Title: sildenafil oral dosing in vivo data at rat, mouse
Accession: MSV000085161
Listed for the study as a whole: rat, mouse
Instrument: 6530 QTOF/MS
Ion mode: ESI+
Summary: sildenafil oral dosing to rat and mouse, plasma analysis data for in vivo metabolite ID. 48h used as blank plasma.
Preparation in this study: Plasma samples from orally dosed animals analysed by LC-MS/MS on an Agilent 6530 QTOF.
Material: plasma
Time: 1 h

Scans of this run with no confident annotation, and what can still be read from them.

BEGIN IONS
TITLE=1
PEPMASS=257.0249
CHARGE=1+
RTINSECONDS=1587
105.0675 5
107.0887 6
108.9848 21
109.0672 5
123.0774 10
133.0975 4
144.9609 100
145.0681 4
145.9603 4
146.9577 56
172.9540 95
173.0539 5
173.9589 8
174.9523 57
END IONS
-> Likely inorganic or metal-containing ion. Confidence 0.80.

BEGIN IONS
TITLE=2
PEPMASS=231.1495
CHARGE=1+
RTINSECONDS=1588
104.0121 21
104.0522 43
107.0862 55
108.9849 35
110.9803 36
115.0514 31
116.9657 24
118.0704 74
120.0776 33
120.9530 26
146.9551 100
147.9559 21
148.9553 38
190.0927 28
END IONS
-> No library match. Formula: undetermined. Small ions: 107.0862 C8H11+.

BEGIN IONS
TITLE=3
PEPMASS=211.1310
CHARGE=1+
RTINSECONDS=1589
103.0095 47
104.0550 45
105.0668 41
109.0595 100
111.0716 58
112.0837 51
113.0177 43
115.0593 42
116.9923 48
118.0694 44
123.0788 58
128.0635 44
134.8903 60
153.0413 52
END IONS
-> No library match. Formula: undetermined.

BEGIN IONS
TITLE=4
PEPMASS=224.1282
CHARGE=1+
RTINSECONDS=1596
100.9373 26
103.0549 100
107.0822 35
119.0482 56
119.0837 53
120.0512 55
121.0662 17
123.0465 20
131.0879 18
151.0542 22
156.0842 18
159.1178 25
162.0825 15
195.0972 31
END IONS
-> Tentative composition C12H18NO3+. Much of the strong signal is not assigned to this ion.

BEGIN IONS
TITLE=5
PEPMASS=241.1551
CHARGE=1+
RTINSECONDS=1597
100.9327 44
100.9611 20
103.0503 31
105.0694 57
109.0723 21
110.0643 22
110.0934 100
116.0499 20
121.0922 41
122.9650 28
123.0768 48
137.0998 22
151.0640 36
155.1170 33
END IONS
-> Tentative composition C12H21N2O3+. Much of the strong signal is not assigned to this ion.

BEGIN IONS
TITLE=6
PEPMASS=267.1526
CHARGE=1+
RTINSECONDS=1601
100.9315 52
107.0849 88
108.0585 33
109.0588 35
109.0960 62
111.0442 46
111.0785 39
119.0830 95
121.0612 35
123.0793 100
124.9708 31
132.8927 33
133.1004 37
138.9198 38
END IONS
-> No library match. Formula: undetermined. Small ions: 107.0849 C8H11+.

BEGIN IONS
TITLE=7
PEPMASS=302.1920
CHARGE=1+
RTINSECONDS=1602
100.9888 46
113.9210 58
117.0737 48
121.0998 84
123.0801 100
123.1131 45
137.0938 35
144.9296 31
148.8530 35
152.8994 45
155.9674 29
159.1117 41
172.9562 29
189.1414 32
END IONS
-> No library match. Formula: undetermined.

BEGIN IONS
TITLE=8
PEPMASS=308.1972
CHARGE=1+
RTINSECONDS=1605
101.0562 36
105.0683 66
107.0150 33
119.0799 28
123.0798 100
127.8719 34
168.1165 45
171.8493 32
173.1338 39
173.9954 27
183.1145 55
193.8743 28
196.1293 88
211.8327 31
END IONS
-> Tentative composition C16H26N3O3+. Much of the strong signal is not assigned to this ion.

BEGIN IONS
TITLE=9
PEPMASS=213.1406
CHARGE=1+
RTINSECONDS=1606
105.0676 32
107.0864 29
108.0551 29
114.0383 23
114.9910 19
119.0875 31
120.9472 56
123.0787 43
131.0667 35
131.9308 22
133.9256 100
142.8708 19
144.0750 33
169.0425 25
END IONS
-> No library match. Formula: undetermined. Small ions: 107.0864 C8H11+.

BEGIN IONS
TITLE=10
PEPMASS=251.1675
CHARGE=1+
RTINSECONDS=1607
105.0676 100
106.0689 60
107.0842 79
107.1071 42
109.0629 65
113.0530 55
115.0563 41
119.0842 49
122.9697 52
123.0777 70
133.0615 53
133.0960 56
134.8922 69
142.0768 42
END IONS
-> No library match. Formula: undetermined.

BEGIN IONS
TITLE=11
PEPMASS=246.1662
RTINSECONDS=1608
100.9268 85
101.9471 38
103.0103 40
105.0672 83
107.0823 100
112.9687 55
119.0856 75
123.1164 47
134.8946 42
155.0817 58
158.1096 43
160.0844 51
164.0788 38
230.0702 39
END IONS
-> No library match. Formula: undetermined.

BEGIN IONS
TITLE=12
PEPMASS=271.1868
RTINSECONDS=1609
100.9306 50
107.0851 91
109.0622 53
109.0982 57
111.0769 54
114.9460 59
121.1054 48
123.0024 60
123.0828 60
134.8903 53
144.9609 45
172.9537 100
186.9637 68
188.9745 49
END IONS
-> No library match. Formula: undetermined.

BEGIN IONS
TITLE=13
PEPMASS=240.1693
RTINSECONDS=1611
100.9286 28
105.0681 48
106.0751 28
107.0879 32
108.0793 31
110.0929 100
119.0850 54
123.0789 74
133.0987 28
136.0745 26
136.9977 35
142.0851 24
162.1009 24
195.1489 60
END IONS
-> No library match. Formula: undetermined. Neutral losses: CH3NO to 195.1489. Small ions: 119.0850 C9H11+.

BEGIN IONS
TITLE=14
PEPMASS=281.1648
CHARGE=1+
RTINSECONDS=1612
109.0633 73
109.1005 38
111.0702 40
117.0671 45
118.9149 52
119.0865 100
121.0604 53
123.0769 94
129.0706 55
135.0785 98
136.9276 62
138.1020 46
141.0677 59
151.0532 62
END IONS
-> Tentative composition C18H21N2O+. Much of the strong signal is not assigned to this ion.

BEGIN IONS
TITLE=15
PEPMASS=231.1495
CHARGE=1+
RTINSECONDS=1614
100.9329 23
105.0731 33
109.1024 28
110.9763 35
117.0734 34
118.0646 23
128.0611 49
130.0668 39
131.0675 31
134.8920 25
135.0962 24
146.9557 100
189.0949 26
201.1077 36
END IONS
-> Tentative composition C14H19N2O+. Much of the strong signal is not assigned to this ion.

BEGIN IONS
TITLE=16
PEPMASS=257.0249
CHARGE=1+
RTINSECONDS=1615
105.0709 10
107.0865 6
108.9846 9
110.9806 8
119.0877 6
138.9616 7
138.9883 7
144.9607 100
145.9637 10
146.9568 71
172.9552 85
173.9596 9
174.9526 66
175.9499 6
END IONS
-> Likely inorganic or metal-containing ion. Confidence 0.80.

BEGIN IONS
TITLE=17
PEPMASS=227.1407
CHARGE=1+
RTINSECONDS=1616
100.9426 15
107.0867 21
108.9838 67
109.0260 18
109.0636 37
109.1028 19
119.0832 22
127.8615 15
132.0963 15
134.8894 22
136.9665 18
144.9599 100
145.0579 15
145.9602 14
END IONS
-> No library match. Formula: undetermined.

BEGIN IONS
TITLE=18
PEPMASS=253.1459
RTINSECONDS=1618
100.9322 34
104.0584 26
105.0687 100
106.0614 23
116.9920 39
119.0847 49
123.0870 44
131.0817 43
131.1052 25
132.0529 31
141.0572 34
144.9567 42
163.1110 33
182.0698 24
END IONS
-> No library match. Formula: undetermined.

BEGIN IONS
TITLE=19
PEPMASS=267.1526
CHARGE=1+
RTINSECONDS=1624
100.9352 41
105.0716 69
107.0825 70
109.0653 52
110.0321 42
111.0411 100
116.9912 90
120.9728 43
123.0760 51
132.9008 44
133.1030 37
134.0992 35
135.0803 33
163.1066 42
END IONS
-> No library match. Formula: undetermined. Small ions: 109.0653 C7H9O+.

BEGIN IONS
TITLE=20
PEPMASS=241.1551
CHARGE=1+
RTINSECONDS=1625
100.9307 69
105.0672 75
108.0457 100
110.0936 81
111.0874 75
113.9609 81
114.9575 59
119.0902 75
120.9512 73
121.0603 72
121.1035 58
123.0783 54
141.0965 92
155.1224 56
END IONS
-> Tentative composition C12H21N2O3+. Much of the strong signal is not assigned to this ion.

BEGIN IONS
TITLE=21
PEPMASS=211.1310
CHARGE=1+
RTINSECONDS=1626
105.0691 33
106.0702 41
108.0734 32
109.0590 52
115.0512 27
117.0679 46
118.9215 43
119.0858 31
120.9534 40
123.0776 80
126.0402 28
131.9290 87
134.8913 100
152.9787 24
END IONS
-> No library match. Formula: undetermined.

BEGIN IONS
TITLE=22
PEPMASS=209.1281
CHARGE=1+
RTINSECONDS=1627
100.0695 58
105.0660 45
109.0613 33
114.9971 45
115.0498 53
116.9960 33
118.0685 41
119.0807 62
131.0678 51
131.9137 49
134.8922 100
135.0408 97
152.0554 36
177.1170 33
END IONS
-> Tentative composition C11H17N2O2+. A better scan would help confirm this. Much of the strong signal is not assigned to this ion.

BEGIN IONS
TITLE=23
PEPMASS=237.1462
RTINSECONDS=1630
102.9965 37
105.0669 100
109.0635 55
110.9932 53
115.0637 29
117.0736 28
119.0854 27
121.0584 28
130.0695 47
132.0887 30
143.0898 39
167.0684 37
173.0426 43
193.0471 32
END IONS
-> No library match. Formula: undetermined.

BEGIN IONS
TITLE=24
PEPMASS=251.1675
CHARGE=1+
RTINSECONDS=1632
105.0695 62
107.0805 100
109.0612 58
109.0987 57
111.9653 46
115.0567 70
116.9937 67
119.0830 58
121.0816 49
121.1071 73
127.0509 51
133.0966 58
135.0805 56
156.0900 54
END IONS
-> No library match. Formula: undetermined.

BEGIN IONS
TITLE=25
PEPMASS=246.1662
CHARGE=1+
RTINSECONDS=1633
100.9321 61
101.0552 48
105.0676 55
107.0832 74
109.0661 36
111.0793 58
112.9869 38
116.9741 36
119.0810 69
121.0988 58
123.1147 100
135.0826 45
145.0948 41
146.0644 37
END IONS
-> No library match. Formula: undetermined.

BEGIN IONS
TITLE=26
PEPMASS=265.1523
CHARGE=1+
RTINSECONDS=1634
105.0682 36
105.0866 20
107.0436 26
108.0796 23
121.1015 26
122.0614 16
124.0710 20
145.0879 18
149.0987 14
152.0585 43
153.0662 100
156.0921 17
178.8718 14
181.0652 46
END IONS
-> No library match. Formula: undetermined. Small ions: 121.1015 C9H13+.

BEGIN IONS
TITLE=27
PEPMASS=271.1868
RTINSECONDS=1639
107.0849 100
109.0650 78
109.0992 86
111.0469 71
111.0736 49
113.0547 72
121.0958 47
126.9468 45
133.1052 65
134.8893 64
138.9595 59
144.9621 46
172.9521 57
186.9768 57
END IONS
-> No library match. Formula: undetermined.

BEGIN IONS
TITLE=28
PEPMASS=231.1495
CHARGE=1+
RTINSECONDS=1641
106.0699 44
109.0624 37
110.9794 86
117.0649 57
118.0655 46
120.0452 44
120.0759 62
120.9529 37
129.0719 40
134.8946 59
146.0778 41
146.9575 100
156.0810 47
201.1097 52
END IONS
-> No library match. Formula: undetermined. Small ions: 156.0810 C11H10N+, 118.0655 C8H8N+.

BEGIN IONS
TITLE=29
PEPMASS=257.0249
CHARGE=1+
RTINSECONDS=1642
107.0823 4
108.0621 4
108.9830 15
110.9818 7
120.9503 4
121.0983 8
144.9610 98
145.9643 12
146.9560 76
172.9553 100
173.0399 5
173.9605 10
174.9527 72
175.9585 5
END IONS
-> Likely inorganic or metal-containing ion. Confidence 0.80.
